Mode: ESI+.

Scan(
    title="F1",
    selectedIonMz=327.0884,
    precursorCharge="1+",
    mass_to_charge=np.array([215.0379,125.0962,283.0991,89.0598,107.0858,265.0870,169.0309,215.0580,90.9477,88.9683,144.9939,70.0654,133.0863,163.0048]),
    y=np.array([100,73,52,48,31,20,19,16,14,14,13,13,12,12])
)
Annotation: Mass differences fit CO2 to 283.0991. Small ions: 133.0863 C6H13O3+, 125.0962 C8H13O+, 107.0858 C8H11+, 89.0598 C4H9O2+, 70.0654 C4H8N+. Retention time: 1.0 min.

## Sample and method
Acquired on: Q Exactive
Study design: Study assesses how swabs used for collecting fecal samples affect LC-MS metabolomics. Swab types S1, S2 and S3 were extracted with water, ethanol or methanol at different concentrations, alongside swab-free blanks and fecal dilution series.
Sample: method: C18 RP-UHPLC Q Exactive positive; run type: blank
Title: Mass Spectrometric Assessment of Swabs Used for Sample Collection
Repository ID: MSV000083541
